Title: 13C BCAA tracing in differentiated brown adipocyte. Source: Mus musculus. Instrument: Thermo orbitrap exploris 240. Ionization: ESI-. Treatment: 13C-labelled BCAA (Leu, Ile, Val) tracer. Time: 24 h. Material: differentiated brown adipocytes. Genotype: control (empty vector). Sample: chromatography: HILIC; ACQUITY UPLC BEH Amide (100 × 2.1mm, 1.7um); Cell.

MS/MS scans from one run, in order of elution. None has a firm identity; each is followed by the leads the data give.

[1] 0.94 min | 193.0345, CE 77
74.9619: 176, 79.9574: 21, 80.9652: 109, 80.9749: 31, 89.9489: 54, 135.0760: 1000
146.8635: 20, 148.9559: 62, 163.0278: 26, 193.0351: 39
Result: Reads as inorganic or metal-containing ion. A better scan would help confirm this. Estimated probability 0.78.

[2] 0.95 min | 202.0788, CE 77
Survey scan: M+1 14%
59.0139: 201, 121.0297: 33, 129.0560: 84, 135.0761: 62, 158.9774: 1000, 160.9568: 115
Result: Not annotated.

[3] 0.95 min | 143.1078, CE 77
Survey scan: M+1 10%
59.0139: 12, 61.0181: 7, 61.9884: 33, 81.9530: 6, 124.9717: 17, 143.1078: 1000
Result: The ion is C8H15O2-.

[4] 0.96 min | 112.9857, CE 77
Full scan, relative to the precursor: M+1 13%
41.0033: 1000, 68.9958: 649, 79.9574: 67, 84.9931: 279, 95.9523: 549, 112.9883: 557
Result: Losses from the precursor: CO2 to 68.9958. Low-mass fragments fit 41.0033 C2HO-.

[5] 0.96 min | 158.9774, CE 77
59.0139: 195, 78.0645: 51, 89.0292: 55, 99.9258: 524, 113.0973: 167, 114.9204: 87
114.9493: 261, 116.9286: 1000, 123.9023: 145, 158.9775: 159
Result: The ion is C7H5Cl2-. Possibly formed in the source. Much of the strong signal is not assigned to this ion.

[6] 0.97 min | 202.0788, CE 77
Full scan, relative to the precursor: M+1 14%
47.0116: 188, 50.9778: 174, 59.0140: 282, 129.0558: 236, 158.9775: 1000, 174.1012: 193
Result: Not annotated.

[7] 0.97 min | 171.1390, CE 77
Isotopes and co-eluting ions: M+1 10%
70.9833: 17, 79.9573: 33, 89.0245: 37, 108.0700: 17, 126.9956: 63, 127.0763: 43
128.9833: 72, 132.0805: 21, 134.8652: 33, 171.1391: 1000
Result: The ion is C10H19O2-.

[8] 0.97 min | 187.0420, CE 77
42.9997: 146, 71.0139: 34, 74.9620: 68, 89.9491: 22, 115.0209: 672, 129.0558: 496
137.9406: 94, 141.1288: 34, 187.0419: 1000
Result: Low-mass fragments fit 129.0558 C6H9O3-, 71.0139 C3H3O2-.

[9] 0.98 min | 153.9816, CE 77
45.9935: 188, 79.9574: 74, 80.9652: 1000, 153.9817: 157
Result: Likely 2-nitroethanesulfonic acid, O=[N+]([O-])CCS(=O)(=O)O (C2H5NO5S, [M-H]-). Estimated probability 0.80.
Ranked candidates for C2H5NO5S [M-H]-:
  2-nitroethanesulfonic acid, O=[N+]([O-])CCS(=O)(=O)O, p=0.80
  other, p=0.20
Assigned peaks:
  80.9652 HO3S-
  153.9817 C2H4NO5S- (precursor)

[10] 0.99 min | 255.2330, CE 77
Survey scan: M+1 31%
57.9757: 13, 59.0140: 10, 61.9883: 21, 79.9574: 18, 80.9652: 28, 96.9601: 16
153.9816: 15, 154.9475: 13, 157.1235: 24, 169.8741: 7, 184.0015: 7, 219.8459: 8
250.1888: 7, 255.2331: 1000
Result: Best ion formula, uncertain: C16H31O2-.

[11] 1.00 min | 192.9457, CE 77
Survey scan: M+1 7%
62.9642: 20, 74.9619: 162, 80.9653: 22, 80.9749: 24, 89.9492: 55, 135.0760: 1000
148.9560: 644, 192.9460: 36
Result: Reads as inorganic or metal-containing ion. Estimated probability 0.80.

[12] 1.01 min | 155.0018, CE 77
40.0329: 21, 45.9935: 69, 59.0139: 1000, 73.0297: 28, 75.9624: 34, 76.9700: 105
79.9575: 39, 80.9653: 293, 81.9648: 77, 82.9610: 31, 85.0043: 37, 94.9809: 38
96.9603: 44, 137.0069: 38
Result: Best ion formula, uncertain: C3H7O5S-. The call may need more than this one scan. Estimated probability 0.84.
Assigned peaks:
  59.0139 C2H3O2-
  76.9700 CHO2S-
  80.9653 HO3S-
  96.9603 HO4S-

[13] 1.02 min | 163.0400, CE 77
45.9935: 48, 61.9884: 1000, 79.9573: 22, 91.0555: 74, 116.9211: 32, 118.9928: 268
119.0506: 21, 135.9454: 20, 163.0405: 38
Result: The ion is C9H7O3-. Much of the strong signal is not assigned to this ion.

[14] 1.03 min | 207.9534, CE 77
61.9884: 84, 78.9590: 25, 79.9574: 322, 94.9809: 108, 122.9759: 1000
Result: Reads as inorganic or metal-containing ion. Estimated probability 0.80.

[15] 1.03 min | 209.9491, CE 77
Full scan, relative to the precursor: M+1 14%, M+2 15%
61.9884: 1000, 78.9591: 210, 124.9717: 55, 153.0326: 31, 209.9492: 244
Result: Reads as inorganic or metal-containing ion. A better scan would help confirm this. Estimated probability 0.78.

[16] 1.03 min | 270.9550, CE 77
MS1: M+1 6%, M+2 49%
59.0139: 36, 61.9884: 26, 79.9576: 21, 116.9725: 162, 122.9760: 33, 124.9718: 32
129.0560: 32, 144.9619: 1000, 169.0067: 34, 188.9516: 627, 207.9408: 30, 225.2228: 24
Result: Reads as inorganic or metal-containing ion. Estimated probability 0.80.

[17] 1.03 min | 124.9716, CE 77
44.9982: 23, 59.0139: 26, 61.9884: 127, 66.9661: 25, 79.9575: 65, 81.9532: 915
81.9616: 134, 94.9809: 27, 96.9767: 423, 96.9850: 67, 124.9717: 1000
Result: Reads as inorganic or metal-containing ion. Estimated probability 0.80.

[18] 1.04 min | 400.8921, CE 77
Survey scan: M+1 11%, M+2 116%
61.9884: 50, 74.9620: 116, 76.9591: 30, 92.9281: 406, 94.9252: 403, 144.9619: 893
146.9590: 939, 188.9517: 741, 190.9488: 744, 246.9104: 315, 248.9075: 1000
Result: Reads as inorganic or metal-containing ion. Estimated probability 0.80.

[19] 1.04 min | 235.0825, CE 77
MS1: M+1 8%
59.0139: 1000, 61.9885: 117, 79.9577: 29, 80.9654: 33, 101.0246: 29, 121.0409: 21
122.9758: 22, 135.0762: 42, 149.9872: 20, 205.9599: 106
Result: Best ion formula, uncertain: C9H15O7-. The call may need more than this one scan. Estimated probability 0.68.
Assigned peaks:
  59.0139 C2H3O2-

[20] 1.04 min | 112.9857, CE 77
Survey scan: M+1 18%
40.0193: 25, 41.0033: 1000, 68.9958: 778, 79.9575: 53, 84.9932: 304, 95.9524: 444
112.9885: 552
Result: Losses from the precursor: CO2 to 68.9958. Low-mass fragments fit 41.0033 C2HO-.

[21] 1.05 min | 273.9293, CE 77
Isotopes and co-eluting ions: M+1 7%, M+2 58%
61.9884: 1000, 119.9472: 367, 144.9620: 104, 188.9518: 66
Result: Reads as inorganic or metal-containing ion. Estimated probability 0.80.

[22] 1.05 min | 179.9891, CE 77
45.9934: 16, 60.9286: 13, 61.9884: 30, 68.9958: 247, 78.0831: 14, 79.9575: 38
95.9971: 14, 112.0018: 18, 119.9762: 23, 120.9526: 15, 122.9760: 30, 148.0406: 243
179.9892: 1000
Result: Best ion formula, uncertain: C3F6NO-. A better scan would help confirm this.

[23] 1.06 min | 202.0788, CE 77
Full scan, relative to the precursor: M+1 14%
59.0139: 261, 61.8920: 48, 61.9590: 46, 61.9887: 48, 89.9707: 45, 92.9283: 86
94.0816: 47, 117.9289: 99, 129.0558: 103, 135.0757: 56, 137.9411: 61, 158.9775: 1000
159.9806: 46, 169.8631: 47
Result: Unassigned.

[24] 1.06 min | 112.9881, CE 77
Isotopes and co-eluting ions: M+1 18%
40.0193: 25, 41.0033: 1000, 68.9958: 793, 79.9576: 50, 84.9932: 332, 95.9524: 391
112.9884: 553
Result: Losses from the precursor: CO to 84.9932. Low-mass fragments fit 41.0033 C2HO-.

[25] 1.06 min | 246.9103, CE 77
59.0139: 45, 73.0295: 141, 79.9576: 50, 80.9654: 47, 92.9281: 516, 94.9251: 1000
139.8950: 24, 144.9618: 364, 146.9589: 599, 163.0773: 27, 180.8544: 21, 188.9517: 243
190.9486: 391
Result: Reads as inorganic or metal-containing ion. Estimated probability 0.80.

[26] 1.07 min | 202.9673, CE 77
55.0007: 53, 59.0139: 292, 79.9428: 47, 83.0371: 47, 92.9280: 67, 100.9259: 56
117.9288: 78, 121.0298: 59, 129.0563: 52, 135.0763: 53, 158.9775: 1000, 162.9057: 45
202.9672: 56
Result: Likely formula C8H6Cl2O2 ([M-H]-, ion C8H5Cl2O2-). A better scan would help confirm this. Estimated probability 0.83. The spectrum may be mixed.
Ranked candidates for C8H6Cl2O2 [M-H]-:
  2-(3,4-dichlorophenyl)acetic acid, O=C(O)Cc1ccc(Cl)c(Cl)c1, p=0.21
  2-chloro-6-(chloromethyl)benzoic acid, O=C(O)c1c(Cl)cccc1CCl, p=0.07
  2-(2,6-dichlorophenyl)acetic acid, O=C(O)Cc1c(Cl)cccc1Cl, p=0.04
  other, p=0.68
Assigned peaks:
  59.0139 C2H3O2-
  121.0298 C7H5O2-
  158.9775 C7H5Cl2-
  202.9672 C8H5Cl2O2- (precursor)

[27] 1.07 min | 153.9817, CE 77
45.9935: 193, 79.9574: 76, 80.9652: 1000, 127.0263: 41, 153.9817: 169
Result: Likely 2-nitroethanesulfonic acid, O=[N+]([O-])CCS(=O)(=O)O (C2H5NO5S, [M-H]-). Estimated probability 0.80.
Ranked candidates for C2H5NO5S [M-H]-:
  2-nitroethanesulfonic acid, O=[N+]([O-])CCS(=O)(=O)O, p=0.80
  other, p=0.20
Assigned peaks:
  80.9652 HO3S-
  153.9817 C2H4NO5S- (precursor)

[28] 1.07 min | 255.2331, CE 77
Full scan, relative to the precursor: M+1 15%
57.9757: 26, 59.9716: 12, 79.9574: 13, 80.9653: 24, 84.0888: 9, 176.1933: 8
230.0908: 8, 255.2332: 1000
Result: Best ion formula, uncertain: C16H31O2-.

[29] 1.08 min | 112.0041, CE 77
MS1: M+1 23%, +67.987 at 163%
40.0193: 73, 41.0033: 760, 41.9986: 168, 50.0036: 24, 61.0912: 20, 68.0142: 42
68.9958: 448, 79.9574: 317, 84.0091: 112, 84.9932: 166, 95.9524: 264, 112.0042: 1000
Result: Losses from the precursor: HCN to 84.9932, CO to 84.0091. Low-mass fragments fit 84.0091 C3H2NO2-, 68.0142 C3H2NO-, 41.0033 C2HO-, 40.0193 C2H2N-.
